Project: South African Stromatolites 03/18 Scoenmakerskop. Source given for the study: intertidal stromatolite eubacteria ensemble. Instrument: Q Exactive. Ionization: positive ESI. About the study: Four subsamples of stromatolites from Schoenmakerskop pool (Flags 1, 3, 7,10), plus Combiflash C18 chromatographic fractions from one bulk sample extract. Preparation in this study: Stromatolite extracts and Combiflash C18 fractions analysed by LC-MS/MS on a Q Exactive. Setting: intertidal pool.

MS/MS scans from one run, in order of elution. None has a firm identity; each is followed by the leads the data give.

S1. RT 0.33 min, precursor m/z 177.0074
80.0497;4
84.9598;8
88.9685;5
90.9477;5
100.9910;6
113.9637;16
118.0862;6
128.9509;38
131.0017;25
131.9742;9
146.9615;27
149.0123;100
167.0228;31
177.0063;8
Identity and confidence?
Reads as inorganic or metal-containing ion.

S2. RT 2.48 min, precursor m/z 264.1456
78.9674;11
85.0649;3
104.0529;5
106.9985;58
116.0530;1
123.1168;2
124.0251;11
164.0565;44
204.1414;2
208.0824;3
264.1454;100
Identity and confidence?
Formula candidates: C12H26NOS2+ 0.42. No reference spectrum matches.

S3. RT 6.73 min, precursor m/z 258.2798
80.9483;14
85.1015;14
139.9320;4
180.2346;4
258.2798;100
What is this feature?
Tentative composition C16H36NO+.

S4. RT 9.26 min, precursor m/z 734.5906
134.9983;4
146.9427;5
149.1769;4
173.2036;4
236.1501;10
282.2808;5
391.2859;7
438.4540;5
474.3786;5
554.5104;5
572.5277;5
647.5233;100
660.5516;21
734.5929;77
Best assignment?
Tentative composition C42H81NNaO7+.
Peak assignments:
- 236.1501 C10H22NO5+
- 391.2859 C24H39O4+
- 474.3786 C26H52NO6+
- 572.5277 C34H70NO5+ (loss of C8H11NaO2)
- 734.5929 precursor

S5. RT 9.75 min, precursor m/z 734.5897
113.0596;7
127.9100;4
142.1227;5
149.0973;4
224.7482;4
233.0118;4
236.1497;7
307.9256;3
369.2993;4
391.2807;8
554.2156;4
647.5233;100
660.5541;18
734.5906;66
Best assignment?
Tentative composition C42H81NNaO7+.
Peak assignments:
- 113.0596 C6H9O2+
- 142.1227 C8H16NO+
- 236.1497 C10H22NO5+
- 660.5541 C39H75NNaO5+ (loss of C3H6O2)
- 734.5906 precursor

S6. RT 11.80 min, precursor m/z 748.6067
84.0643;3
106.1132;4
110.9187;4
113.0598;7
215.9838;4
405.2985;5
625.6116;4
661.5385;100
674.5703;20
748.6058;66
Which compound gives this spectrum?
Tentative composition C43H83NNaO7+.
Peak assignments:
- 113.0598 C6H9O2+
- 405.2985 C23H42NaO4+
- 625.6116 C40H81O4+ (loss of C3H2NNaO3)
- 661.5385 C39H74NaO6+ (loss of C4H9NO)
- 748.6058 precursor

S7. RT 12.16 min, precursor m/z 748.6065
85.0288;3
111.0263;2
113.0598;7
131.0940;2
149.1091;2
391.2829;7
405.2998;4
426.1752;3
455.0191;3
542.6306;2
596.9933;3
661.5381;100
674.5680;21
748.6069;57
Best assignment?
Tentative composition C43H83NNaO7+.
Peak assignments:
- 113.0598 C6H9O2+
- 391.2829 C22H40NaO4+
- 661.5381 C39H74NaO6+ (loss of C4H9NO)
- 674.5680 C40H77NNaO5+ (loss of C3H6O2)
- 748.6069 precursor
